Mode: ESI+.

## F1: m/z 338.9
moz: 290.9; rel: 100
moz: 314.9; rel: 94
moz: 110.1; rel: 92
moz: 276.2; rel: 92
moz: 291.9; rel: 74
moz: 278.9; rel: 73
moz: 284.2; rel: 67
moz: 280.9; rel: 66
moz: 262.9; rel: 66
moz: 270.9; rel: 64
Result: Reads as inorganic or metal-containing ion. Retention 1.9 min.

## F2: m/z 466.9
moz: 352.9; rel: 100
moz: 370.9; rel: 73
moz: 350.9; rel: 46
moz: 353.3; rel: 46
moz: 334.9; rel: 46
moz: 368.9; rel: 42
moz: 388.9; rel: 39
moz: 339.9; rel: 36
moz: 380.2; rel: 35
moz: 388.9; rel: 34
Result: Reads as inorganic or metal-containing ion. Retention 1.7 min.

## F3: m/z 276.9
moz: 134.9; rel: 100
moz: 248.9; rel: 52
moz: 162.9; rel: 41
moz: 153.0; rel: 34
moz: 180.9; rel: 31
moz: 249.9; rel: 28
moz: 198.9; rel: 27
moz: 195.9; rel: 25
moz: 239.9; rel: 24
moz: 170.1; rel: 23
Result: Reads as inorganic or metal-containing ion. Retention 1.9 min.

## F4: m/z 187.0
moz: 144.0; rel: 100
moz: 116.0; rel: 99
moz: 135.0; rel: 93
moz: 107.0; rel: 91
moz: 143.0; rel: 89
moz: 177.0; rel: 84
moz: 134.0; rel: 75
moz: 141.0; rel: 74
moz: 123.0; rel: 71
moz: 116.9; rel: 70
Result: Reads as inorganic or metal-containing ion. Retention 1.7 min.

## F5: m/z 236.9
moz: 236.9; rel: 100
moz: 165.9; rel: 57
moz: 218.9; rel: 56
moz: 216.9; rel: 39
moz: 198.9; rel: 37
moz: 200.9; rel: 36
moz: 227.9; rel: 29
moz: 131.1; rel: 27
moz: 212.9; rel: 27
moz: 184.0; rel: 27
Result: Reads as inorganic or metal-containing ion. Retention 1.8 min.

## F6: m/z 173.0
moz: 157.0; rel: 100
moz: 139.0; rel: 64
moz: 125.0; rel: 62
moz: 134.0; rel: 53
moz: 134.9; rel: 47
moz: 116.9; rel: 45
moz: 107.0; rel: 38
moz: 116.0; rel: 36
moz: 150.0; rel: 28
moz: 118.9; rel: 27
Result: Reads as inorganic or metal-containing ion. Retention 1.7 min.

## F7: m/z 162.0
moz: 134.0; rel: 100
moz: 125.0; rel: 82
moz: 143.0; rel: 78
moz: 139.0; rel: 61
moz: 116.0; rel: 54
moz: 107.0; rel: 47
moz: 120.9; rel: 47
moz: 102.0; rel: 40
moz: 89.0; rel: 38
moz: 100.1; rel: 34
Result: Reads as inorganic or metal-containing ion. Retention 1.8 min.

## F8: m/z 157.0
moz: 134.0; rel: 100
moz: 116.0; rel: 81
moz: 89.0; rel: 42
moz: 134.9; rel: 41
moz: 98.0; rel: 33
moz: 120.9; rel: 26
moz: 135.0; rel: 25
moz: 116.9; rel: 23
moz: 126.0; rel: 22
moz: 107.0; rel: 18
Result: Reads as inorganic or metal-containing ion. Retention 1.7 min.

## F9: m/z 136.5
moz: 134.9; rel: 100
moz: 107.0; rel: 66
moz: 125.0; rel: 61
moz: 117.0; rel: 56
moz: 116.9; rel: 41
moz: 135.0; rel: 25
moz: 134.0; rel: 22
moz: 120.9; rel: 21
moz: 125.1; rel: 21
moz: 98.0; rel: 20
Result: Reads as inorganic or metal-containing ion. Retention 1.7 min.

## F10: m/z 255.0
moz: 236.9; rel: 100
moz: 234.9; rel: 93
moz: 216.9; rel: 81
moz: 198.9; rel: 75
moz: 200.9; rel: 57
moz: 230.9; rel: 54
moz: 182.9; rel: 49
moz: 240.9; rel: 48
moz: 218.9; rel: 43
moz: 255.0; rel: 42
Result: Reads as inorganic or metal-containing ion. Retention 1.8 min.

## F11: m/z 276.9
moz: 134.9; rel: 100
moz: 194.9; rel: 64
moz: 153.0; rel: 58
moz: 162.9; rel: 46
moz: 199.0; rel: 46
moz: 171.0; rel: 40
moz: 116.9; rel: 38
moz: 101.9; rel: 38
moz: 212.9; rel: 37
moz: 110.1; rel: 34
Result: Reads as inorganic or metal-containing ion. Retention 1.8 min.

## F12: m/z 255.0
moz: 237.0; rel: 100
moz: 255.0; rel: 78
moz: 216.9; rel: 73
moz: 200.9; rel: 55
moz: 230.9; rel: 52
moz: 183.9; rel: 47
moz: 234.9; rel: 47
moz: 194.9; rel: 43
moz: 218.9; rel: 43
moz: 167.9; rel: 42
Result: Reads as inorganic or metal-containing ion. Retention 1.9 min.

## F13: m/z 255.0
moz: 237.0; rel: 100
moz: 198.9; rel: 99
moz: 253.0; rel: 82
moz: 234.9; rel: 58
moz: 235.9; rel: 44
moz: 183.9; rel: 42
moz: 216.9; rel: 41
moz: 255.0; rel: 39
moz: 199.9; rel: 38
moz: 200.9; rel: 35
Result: Reads as inorganic or metal-containing ion. Retention 1.9 min.

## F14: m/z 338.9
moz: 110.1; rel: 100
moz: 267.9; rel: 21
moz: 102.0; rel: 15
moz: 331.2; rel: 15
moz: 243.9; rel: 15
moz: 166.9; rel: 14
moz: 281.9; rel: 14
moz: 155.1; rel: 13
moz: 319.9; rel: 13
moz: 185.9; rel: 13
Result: Reads as inorganic or metal-containing ion. Retention 1.8 min.

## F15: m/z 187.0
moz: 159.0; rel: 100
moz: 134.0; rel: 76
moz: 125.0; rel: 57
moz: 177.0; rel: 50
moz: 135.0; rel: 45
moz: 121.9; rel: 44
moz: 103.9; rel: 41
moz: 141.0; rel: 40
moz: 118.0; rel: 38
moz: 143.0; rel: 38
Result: Reads as inorganic or metal-containing ion. Retention 1.7 min.

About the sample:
Organism: Homo sapiens
Acquired on: maXis
Extract: ethyl acetate then methanol
Clinical group: cystic fibrosis
Method: maXis qTOF, positive mode
Material: sputum
Data set: 4y longitudinal
